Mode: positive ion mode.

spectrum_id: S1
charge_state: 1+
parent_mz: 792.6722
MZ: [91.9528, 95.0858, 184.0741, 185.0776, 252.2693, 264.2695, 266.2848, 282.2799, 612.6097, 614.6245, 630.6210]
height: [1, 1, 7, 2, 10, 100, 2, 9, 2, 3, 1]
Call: Probably HexCer 42:2;O2, C48H91NO8, as [M+H-H2O]+. Estimated probability 0.82. Elutes at 15.3 min. Energy setting: 27.5.
Peak assignments: 252.2693 C17H34N+ | 264.2695 C18H34N+ | 282.2799 C18H36NO+

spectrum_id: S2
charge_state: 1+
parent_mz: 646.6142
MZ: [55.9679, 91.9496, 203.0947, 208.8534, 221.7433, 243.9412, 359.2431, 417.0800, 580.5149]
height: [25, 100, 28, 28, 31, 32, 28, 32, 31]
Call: Likely inorganic or metal-containing ion. Estimated probability 0.65. Elutes at 15.3 min. Energy setting: 27.5.

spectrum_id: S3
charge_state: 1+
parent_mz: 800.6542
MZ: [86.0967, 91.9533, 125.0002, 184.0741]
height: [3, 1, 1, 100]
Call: Probably PC O-38:2, C46H90NO7P, as [M+H]+. Estimated probability 0.89. Elutes at 15.4 min. Energy setting: 27.5.
Peak assignments: 184.0741 C5H15NO4P+

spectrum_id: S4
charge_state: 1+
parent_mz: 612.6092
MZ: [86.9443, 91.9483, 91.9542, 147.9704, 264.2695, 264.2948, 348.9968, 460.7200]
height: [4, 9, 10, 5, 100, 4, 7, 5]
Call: Formula candidates: C42H78NO+, score 0.09. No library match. Elutes at 15.4 min. Energy setting: 27.5.

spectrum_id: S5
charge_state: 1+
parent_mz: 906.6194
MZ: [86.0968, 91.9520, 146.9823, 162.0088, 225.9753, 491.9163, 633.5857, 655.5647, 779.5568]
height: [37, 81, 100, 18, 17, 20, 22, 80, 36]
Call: Likely siloxane background ion. This scan alone may not settle the call. Estimated probability 0.93. Elutes at 15.4 min. Energy setting: 27.5.

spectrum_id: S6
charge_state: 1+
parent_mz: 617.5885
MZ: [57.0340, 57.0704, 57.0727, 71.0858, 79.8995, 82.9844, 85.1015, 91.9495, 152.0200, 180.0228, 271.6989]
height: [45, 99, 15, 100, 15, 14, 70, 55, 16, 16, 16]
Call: Low-mass fragments fit 85.1015 C6H13+, 71.0858 C5H11+, 57.0704 C4H9+, 57.0340 C3H5O+. Formula candidates: C41H77O3+, score 0.40. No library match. Elutes at 15.4 min. Energy setting: 27.5.

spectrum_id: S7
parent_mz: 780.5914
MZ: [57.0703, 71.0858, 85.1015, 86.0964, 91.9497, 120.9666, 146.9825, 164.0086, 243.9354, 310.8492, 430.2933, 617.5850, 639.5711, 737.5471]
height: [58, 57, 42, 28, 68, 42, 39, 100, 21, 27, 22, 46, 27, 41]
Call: Ion C43H84NNaO7P+, likely [M+Na]+ of C43H84NO7P; structure open. Class: Glycerophospholipids. Estimated probability 0.74. Elutes at 15.4 min. Energy setting: 27.5.
Peak assignments: 57.0703 C4H9+ | 71.0858 C5H11+ | 85.1015 C6H13+ | 86.0964 C5H12N+ | 146.9825 C2H5NaO4P+ | 164.0086 C2H8NNaO4P+ | 639.5711 C41H76NaO3+ | 737.5471 C41H79NaO7P+ (C2H5N lost)

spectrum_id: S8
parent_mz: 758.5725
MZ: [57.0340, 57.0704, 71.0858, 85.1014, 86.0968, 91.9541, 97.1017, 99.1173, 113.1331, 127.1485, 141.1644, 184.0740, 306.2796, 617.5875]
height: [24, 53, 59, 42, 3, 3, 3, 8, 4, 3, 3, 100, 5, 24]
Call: Best ion formula, uncertain: C42H81NO8P+. Class: Glycerophospholipids. Estimated probability 0.54. The spectrum may be mixed. Elutes at 15.4 min. Energy setting: 27.5.
Peak assignments: 57.0340 C3H5O+ | 57.0704 C4H9+ | 71.0858 C5H11+ | 85.1014 C6H13+ | 99.1173 C7H15+ | 113.1331 C8H17+ | 184.0740 C5H15NO4P+ | 306.2796 C20H36NO+ | 617.5875 C41H77O3+

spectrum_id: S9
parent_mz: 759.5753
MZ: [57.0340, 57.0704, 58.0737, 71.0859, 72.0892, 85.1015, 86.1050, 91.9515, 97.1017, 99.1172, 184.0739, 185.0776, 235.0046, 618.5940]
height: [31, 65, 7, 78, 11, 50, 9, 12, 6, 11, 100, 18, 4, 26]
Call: Probably PC 34:2, C42H80NO8P, as [M+H]+. What was isolated is the M+1 isotope of that ion. Estimated probability 0.78. The spectrum may be mixed. Elutes at 15.4 min. Energy setting: 27.5.

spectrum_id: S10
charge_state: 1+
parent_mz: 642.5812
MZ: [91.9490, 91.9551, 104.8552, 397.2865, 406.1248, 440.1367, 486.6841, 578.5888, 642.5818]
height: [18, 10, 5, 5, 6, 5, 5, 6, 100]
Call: Likely inorganic or metal-containing ion. Estimated probability 0.65. Elutes at 15.4 min. Energy setting: 27.5.

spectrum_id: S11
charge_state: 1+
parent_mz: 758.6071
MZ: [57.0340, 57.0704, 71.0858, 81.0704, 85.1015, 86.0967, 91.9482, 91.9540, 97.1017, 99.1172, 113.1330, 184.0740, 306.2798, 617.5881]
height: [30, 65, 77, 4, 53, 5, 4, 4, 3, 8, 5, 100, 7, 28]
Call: Best ion formula, uncertain: C43H85NO7P+. Class: Glycerophospholipids. This ion alone may not settle the call. Estimated probability 0.74. Elutes at 15.5 min. Energy setting: 27.5.
Peak assignments: 57.0340 C3H5O+ | 57.0704 C4H9+ | 71.0858 C5H11+ | 85.1015 C6H13+ | 86.0967 C5H12N+ | 99.1172 C7H15+ | 113.1330 C8H17+ | 184.0740 C5H15NO4P+ | 306.2798 C20H36NO+ | 617.5881 C41H77O3+

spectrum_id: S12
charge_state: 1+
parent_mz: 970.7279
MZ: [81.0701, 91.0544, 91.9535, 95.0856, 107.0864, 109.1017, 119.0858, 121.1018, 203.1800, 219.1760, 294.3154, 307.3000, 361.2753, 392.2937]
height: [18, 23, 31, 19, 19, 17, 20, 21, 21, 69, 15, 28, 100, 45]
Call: Low-mass fragments fit 121.1018 C9H13+, 119.0858 C9H11+, 109.1017 C8H13+, 107.0864 C8H11+, 95.0856 C7H11+, 91.0544 C7H7+, 81.0701 C6H9+. Possible markers: 91.0544 (benzyl or tropylium). No confident formula. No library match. Elutes at 15.5 min. Energy setting: 27.5.

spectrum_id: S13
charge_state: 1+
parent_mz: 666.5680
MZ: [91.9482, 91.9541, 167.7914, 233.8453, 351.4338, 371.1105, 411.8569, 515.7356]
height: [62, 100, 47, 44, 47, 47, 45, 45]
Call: Likely inorganic or metal-containing ion. Estimated probability 0.65. Elutes at 15.5 min. Energy setting: 27.5.

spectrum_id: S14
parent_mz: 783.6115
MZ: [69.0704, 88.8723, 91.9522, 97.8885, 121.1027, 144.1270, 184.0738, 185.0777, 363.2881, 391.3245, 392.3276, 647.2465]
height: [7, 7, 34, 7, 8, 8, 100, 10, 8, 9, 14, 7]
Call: Best ion formula, uncertain: C45H85NO7P+. Class: Glycerophospholipids. What was isolated is the M+1 isotope of that ion. Estimated probability 0.87. Elutes at 15.5 min. Energy setting: 27.5.

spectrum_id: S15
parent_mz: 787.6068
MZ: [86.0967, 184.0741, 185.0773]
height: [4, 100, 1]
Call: Composition C44H85NO8P+; not identified further. Class: Glycerophospholipids. What was isolated is the M+1 isotope of that ion. Estimated probability 0.97. The spectrum may be mixed. Elutes at 15.6 min. Energy setting: 27.5.

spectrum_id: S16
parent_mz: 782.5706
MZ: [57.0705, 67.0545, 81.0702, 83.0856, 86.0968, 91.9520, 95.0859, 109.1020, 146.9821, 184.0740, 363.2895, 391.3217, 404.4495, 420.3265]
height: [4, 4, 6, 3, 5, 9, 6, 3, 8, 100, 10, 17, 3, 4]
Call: Ion C44H81NO8P+, likely [M+H]+ of C44H80NO8P; structure open. Estimated probability 0.76. The spectrum may be mixed. Elutes at 15.6 min. Energy setting: 27.5.
Peak assignments: 67.0545 C5H7+ | 81.0702 C6H9+ | 86.0968 C5H12N+ | 95.0859 C7H11+ | 184.0740 C5H15NO4P+ | 363.2895 C23H39O3+ | 391.3217 C25H43O3+

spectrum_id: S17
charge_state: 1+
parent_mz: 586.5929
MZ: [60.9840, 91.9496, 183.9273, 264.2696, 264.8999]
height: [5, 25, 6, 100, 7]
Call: A weak lead: Cer 40:1;O2, C40H79NO3, [M+H-2H2O]+. This ion alone may not settle the call. Estimated probability 0.51. Elutes at 15.6 min. Energy setting: 27.5.
Peak assignments: 264.2696 C18H34N+

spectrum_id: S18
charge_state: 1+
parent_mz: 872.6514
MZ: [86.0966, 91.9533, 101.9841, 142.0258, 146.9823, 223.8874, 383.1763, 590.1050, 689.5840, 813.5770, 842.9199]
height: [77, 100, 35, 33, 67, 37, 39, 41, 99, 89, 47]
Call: Best ion formula, uncertain: C50H92NNaO7P+. Estimated probability 0.75. Elutes at 15.6 min. Energy setting: 27.5.
Peak assignments: 86.0966 C5H12N+ | 146.9823 C2H5NaO4P+ | 813.5770 C47H83NaO7P+ (C3H9N lost)

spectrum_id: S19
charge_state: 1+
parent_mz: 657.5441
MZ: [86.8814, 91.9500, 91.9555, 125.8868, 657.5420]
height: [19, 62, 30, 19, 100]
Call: Likely inorganic or metal-containing ion. Estimated probability 0.65. Elutes at 15.6 min. Energy setting: 27.5.

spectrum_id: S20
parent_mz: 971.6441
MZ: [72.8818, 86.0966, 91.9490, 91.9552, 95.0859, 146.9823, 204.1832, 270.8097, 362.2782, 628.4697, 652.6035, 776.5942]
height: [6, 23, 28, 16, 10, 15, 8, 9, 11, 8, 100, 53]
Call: Low-mass fragments fit 95.0859 C7H11+, 86.0966 C5H12N+. Possible markers: 86.0966 (leucine or isoleucine immonium). No confident formula. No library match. Elutes at 15.6 min. Energy setting: 27.5.

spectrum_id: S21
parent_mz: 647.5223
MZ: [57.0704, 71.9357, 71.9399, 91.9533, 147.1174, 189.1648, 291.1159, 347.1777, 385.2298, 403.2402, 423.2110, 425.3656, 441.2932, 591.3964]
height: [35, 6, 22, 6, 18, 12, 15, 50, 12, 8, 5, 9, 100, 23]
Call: Composition C38H72NaO6+; not identified further. This ion alone may not settle the call. The spectrum may be mixed. Elutes at 15.6 min. Energy setting: 27.5.

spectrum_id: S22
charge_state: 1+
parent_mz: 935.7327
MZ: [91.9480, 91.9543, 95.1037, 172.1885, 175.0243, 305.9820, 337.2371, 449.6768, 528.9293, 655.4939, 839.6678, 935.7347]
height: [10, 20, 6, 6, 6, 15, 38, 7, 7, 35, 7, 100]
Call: Best ion formula, uncertain: C57H100NaO8+. Elutes at 15.7 min. Energy setting: 27.5.
Peak assignments: 175.0243 C6H7O6+ | 935.7347 precursor

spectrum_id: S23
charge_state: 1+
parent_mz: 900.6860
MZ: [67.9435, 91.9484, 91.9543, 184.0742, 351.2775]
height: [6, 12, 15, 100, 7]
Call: Ion C54H95NO7P+, likely [M+H]+ of C54H94NO7P; structure open. Estimated probability 0.73. Elutes at 15.7 min. Energy setting: 27.5.
Peak assignments: 184.0742 C5H15NO4P+

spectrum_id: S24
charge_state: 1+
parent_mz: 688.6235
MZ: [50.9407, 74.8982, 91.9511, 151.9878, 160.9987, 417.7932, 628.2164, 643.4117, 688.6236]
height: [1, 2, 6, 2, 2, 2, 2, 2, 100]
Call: Composition C42H83NNaO4+; not identified further. This ion alone may not settle the call. Elutes at 15.8 min. Energy setting: 27.5.

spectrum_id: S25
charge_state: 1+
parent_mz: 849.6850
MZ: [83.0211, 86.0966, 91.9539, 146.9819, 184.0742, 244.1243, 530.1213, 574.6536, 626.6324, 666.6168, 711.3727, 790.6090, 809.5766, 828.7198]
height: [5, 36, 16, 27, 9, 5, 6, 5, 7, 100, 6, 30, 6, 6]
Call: [M+Na]+ of SM 43:2;O2, C48H95N2O6P. This scan alone may not settle the call. Estimated probability 0.91. Elutes at 15.8 min. Energy setting: 27.5.
Peak assignments: 86.0966 C5H12N+ | 146.9819 C2H5NaO4P+ | 790.6090 C45H86NNaO6P+ (C3H9N lost)

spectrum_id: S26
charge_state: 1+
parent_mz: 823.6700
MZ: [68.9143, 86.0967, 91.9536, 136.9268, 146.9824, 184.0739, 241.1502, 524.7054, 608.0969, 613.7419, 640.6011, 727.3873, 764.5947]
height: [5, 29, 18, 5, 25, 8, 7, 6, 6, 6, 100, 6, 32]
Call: Ion C46H93N2NaO6P+, likely [M+Na]+ of C46H93N2O6P; structure open. Class: Sphingolipids. This scan alone may not settle the call. Estimated probability 0.85. Elutes at 15.8 min. Energy setting: 27.5.
Peak assignments: 86.0967 C5H12N+ | 146.9824 C2H5NaO4P+ | 764.5947 C43H84NNaO6P+ (C3H9N lost)

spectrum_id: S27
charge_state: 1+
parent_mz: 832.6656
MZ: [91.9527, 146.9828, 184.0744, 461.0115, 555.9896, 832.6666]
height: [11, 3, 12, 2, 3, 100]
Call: Best ion formula, uncertain: C47H93NO8P+. What was isolated is the M+2 isotope of that ion. Elutes at 15.8 min. Energy setting: 27.5.

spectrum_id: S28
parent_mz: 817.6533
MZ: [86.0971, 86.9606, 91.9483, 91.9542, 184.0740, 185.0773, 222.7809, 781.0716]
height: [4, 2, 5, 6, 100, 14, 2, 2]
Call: [M+H]+ of PC 38:1, C46H90NO8P. What was isolated is the M+1 isotope of that ion. Estimated probability 0.93. Elutes at 15.8 min. Energy setting: 27.5.

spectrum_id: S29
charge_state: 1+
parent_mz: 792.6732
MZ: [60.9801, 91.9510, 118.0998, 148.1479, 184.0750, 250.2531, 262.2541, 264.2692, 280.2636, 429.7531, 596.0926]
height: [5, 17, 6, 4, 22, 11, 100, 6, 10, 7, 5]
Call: A weak lead: HexCer 42:2;O2, C48H91NO8, [M+H-H2O]+. Estimated probability 0.58. Elutes at 15.9 min. Energy setting: 27.5.
Peak assignments: 184.0750 C9H12O4+• | 250.2531 C17H32N+ | 262.2541 C18H32N+ | 264.2692 C18H34N+ | 280.2636 C18H34NO+

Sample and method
MS platform: Thermo Q Exactive Orbitrap
Sample metadata: run type: pooled QC; chromatography: Reversed phase; Thermo Acclaim C30 (150 x 2.1mm,3um); material: Blood (plasma)
Project: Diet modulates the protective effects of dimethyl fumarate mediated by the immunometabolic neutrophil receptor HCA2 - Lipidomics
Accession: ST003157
